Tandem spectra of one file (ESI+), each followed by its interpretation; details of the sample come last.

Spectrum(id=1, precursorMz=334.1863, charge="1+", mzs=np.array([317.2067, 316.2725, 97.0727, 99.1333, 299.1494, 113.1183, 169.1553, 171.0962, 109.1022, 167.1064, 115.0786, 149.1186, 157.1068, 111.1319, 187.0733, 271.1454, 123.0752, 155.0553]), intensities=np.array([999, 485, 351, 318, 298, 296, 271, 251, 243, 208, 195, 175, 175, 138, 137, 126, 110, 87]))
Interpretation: The ion is C15H28NO7+. A better scan would help confirm this. Some main peaks are unassigned, so the spectrum may be mixed. It comes off at 4.6 min.

Spectrum(id=2, precursorMz=318.1912, charge="1+", mzs=np.array([99.0439, 157.0860, 97.0646, 115.0754, 101.0596, 113.0597, 123.0803, 299.2011, 141.0910, 109.0649, 145.0496, 125.0600, 95.0852, 111.0440, 109.1009, 137.0968, 169.0863, 111.0804]), intensities=np.array([999, 433, 409, 346, 145, 98, 86, 79, 72, 72, 70, 68, 67, 58, 45, 44, 43, 39]), assignment=["C5H7O2+", "C8H13O3+", "C6H9O+", "C6H11O2+", "C5H9O2+", "C6H9O2+", "C8H11O+", "", "C8H13O2+", "C7H9O+", "C6H9O4+", "C7H9O2+", "C7H11+", "C6H7O2+", "C8H13+", "C9H13O+", "C9H13O3+", ""])
Interpretation: C15H28NO6+; most likely C15H24O6 as [M+NH4]+. No structure assigned. It comes off at 4.9 min.
Chance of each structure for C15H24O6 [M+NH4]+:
CC=COC1C(C2COC(C)(C)O2)OC2OC(C)(C)OC21 (0.11)
not listed (0.89)

Spectrum(id=3, precursorMz=331.1306, charge="1+", mzs=np.array([331.1310, 175.0157, 231.0784, 275.0683, 101.0597, 227.0473, 181.0263]), intensities=np.array([999, 619, 201, 198, 59, 57, 16]), assignment=["C15H24O6P+ (precursor)", "C6H8O4P+", "C10H16O4P+", "C11H16O6P+ (loss of C4H8)", "C5H9O2+", "C10H12O4P+", ""])
Interpretation: Best ion formula, uncertain: C15H24O6P+. It comes off at 4.6 min.
Chance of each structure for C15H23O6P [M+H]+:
CCCCOP(=O)(OCC1(CO)COC1)Oc1ccccc1 (in silico) (0.15)
not listed (0.85)

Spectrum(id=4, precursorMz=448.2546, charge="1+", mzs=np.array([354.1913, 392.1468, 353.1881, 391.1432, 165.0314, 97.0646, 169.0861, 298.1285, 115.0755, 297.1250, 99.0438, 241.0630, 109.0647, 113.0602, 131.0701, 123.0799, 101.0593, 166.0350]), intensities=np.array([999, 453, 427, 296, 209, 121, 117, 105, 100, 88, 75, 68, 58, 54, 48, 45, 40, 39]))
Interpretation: Small ions: 115.0755 C6H11O2+, 113.0602 C6H9O2+, 109.0647 C7H9O+. No confident formula. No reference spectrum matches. It comes off at 4.9 min.

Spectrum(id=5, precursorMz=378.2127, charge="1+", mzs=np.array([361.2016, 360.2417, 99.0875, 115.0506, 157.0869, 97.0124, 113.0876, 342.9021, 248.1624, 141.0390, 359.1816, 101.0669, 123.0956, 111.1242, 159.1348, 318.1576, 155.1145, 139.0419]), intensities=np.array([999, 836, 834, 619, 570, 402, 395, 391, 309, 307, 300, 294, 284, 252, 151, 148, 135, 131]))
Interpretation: Best ion formula, uncertain: C17H32NO8+. A better scan would help confirm this. Some main peaks are unassigned, so the spectrum may be mixed. It comes off at 4.7 min.

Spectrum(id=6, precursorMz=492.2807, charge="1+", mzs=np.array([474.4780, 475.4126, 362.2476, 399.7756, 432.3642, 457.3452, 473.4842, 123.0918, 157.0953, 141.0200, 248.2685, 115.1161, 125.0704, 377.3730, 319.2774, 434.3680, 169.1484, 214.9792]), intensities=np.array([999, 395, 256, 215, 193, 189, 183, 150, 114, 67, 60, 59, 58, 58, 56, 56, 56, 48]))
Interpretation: The ion is C23H42NO10+. A better scan would help confirm this. Some main peaks are unassigned, so the spectrum may be mixed. It comes off at 5.2 min.

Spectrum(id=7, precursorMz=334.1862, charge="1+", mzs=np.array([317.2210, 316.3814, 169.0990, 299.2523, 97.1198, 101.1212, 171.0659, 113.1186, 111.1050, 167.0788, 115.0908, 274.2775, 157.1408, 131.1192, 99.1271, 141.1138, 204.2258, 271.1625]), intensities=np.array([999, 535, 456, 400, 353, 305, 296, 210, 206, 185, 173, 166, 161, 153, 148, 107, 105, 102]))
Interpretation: The ion is C15H28NO7+. A better scan would help confirm this. Some main peaks are unassigned, so the spectrum may be mixed. It comes off at 5.1 min.

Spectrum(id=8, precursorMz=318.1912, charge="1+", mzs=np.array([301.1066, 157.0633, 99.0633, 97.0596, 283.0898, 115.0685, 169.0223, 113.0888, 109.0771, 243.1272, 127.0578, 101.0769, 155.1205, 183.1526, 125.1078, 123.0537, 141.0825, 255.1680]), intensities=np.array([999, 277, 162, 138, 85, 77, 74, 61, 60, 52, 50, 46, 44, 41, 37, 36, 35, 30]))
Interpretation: The ion is C15H28NO6+. A better scan would help confirm this. Some main peaks are unassigned, so the spectrum may be mixed. It comes off at 4.6 min.

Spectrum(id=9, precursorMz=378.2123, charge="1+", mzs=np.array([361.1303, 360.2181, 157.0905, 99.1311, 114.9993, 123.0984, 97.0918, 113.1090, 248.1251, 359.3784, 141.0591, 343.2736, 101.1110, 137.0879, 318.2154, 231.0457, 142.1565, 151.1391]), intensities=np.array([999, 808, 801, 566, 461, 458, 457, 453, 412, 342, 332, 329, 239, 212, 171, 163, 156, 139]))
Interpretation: Best ion formula, uncertain: C17H32NO8+. A better scan would help confirm this. Some main peaks are unassigned, so the spectrum may be mixed. It comes off at 5.0 min.

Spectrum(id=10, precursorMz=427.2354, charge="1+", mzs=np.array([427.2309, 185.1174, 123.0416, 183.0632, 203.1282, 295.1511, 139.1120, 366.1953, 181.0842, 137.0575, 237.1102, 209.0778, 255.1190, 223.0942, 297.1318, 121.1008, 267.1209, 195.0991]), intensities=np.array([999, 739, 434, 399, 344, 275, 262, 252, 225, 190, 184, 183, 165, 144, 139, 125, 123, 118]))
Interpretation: Small ions: 139.1120 C9H15O+, 121.1008 C9H13+. No confident formula. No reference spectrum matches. It comes off at 4.9 min.

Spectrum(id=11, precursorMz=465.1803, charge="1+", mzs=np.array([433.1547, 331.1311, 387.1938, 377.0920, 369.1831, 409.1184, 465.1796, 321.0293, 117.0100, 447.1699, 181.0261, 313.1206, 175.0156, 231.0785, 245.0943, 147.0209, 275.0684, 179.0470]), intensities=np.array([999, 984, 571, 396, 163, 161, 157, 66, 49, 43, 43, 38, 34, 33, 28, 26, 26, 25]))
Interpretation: Neutral losses: CH4O to 433.1547, C4H8 to 409.1184. Ranked ion formulas (unconfirmed): C20H35O8P2+ (score 0.56, explains 100%). If right, neutral C20H34O8P2, [M+H]+. Assuming C20H35O8P2+: main product ions: 447.1699 C20H33O7P2+, 433.1547 C19H31O7P2+, 409.1184 C16H27O8P2+, 377.0920 C15H23O7P2+, 369.1831 C19H30O5P+, 321.0293 C11H15O7P2+, 181.0261 C5H10O5P+. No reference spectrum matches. It comes off at 4.6 min.

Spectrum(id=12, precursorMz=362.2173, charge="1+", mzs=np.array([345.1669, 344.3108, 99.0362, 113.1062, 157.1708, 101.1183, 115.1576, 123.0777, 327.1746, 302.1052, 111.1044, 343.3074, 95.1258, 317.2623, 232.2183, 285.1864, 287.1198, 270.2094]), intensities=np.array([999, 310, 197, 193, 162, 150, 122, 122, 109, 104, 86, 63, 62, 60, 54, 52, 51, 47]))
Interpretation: The ion is C17H32NO7+. A better scan would help confirm this. Some main peaks are unassigned, so the spectrum may be mixed. It comes off at 5.0 min.

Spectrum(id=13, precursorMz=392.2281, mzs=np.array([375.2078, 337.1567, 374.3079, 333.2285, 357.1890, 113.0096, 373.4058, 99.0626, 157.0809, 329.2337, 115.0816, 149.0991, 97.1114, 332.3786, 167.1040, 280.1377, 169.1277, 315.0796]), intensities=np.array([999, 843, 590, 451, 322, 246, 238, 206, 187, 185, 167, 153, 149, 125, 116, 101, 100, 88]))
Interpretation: Best ion formula, uncertain: C18H34NO8+. A better scan would help confirm this. Some main peaks are unassigned, so the spectrum may be mixed. It comes off at 5.1 min.

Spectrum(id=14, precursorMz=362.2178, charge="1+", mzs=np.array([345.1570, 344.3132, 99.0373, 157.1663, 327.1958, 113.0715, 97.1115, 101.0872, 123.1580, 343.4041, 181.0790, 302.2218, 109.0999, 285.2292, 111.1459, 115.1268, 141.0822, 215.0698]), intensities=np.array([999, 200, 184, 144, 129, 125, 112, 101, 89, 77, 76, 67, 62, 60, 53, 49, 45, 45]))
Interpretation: Best ion formula, uncertain: C17H32NO7+. A better scan would help confirm this. Some main peaks are unassigned, so the spectrum may be mixed. It comes off at 4.7 min.

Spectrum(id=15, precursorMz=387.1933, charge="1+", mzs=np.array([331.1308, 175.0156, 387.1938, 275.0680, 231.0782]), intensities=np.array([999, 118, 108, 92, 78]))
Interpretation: Neutral losses: C4H8 to 331.1308. Ranked ion formulas (unconfirmed): C19H32O6P+ (score 0.50, explains 100%). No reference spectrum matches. It comes off at 4.7 min.

Spectrum(id=16, precursorMz=331.1302, charge="1+", mzs=np.array([331.1313, 175.0158, 231.0784, 275.0682, 101.0596, 227.0473, 98.9841, 186.0585, 145.1044, 181.0261]), intensities=np.array([999, 679, 206, 196, 70, 59, 47, 46, 23, 18]), assignment=["C15H24O6P+ (precursor)", "C6H8O4P+", "C10H16O4P+", "C11H16O6P+ (loss of C4H8)", "C5H9O2+", "C10H12O4P+", "H4O4P+", "", "", ""])
Interpretation: Best ion formula, uncertain: C15H24O6P+. It comes off at 4.8 min.
Chance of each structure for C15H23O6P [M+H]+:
CCCCOP(=O)(OCC1(CO)COC1)Oc1ccccc1 (in silico) (0.15)
not listed (0.85)

Spectrum(id=17, precursorMz=392.2281, mzs=np.array([99.0439, 97.0646, 113.0598, 115.0753, 101.0599, 157.0864, 123.0807, 149.0233, 153.0900, 137.0972, 131.0702, 109.0650, 121.1017, 111.0439, 95.0855, 150.0263, 333.2020, 127.0755]), intensities=np.array([999, 962, 846, 498, 432, 362, 343, 322, 283, 244, 230, 225, 223, 221, 206, 187, 184, 175]), assignment=["C5H7O2+", "C6H9O+", "C6H9O2+", "C6H11O2+", "C5H9O2+", "C8H13O3+", "C8H11O+", "C8H5O3+", "", "", "C6H11O3+", "C7H9O+", "C9H13+", "C6H7O2+", "C7H11+", "", "", "C7H11O2+"])
Interpretation: Best ion formula, uncertain: C18H34NO8+. It comes off at 5.1 min.

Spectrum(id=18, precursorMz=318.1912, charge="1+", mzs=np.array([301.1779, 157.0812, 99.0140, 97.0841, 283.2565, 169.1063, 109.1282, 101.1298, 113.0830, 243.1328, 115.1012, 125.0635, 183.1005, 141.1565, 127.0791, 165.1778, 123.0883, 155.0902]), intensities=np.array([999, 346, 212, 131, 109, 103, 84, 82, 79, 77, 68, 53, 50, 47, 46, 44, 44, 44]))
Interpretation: The ion is C15H28NO6+. A better scan would help confirm this. Some main peaks are unassigned, so the spectrum may be mixed. It comes off at 4.9 min.

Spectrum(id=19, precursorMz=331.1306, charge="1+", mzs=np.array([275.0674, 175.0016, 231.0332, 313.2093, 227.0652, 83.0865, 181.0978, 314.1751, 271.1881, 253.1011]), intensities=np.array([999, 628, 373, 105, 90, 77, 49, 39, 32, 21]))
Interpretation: Best ion formula, uncertain: C18H15N6O+. May be an in-source fragment. Some main peaks are unassigned, so the spectrum may be mixed. It comes off at 4.6 min.

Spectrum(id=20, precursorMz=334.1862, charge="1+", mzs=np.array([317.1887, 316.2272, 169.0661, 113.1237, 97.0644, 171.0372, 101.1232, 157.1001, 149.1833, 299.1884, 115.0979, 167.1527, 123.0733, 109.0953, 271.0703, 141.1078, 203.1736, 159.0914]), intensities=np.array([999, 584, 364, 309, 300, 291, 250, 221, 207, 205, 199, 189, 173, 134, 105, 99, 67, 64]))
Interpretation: The ion is C15H28NO7+. A better scan would help confirm this. Some main peaks are unassigned, so the spectrum may be mixed. It comes off at 4.9 min.

Spectrum(id=21, precursorMz=387.1933, charge="1+", mzs=np.array([331.1309, 175.0157, 387.1936, 275.0682, 231.0782]), intensities=np.array([999, 118, 108, 89, 75]), assignment=["C18H15N6O+ (loss of C4H8)", "", "C22H23N6O+ (precursor)", "", ""])
Interpretation: Best ion formula, uncertain: C22H23N6O+. May be an in-source fragment. It comes off at 4.6 min.

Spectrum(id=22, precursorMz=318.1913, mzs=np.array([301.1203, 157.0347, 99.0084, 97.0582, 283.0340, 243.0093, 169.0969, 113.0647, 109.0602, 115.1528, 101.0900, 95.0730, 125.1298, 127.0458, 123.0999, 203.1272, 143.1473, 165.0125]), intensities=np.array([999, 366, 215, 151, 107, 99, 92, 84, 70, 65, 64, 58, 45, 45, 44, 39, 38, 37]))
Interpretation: The ion is C15H28NO6+. A better scan would help confirm this. Some main peaks are unassigned, so the spectrum may be mixed. It comes off at 4.7 min.

Spectrum(id=23, precursorMz=318.1912, charge="1+", mzs=np.array([99.0439, 157.0860, 97.0646, 115.0754, 101.0596, 123.0803, 318.1924, 113.0597, 141.0915, 169.0860, 95.0856, 111.0440, 125.0595, 137.0962, 109.0649, 127.0756, 145.0490, 203.0924]), intensities=np.array([999, 389, 386, 330, 156, 91, 86, 81, 78, 63, 61, 57, 57, 57, 46, 46, 44, 34]), assignment=["C5H7O2+", "C8H13O3+", "C6H9O+", "C6H11O2+", "C5H9O2+", "C8H11O+", "C15H28NO6+ (precursor)", "C6H9O2+", "C8H13O2+", "C9H13O3+", "C7H11+", "C6H7O2+", "C7H9O2+", "C9H13O+", "C7H9O+", "C7H11O2+", "C6H9O4+", ""])
Interpretation: C15H28NO6+; most likely C15H24O6 as [M+NH4]+. No structure assigned. It comes off at 4.6 min.
Chance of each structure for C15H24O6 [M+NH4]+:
CC=COC1C(C2COC(C)(C)O2)OC2OC(C)(C)OC21 (0.11)
not listed (0.89)

Spectrum(id=24, precursorMz=392.2281, charge="1+", mzs=np.array([99.0437, 97.0646, 113.0597, 115.0755, 101.0595, 123.0806, 157.0856, 333.2087, 127.0760, 131.0704, 298.1301, 373.2345, 141.0908, 125.0599, 137.0957, 374.2319, 99.0809, 165.0917]), intensities=np.array([999, 836, 764, 687, 466, 372, 365, 329, 316, 309, 269, 261, 249, 249, 247, 234, 215, 208]), assignment=["C5H7O2+", "C6H9O+", "C6H9O2+", "C6H11O2+", "C5H9O2+", "C8H11O+", "C8H13O3+", "", "C7H11O2+", "C6H11O3+", "", "", "C8H13O2+", "C7H9O2+", "C9H13O+", "", "C6H11O+", "C10H13O2+"])
Interpretation: Best ion formula, uncertain: C18H34NO8+. It comes off at 4.8 min.

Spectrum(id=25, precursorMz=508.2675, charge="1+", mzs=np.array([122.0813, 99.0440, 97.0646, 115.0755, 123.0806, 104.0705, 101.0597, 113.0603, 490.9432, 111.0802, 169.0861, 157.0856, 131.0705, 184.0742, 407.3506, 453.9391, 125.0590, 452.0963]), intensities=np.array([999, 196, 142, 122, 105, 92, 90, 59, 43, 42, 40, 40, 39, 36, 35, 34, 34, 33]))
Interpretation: Small ions: 123.0806 C8H11O+, 122.0813 C4H12NO3+, 115.0755 C6H11O2+, 113.0603 C6H9O2+, 104.0705 C4H10NO2+, 101.0597 C5H9O2+, 99.0440 C5H7O2+. No confident formula. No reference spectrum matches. It comes off at 4.7 min.

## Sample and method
Mass spectrometer: LTQ Velos ETD
Run type: pooled QC
Method: LC-MS/MS lipidomics positive mode
Title: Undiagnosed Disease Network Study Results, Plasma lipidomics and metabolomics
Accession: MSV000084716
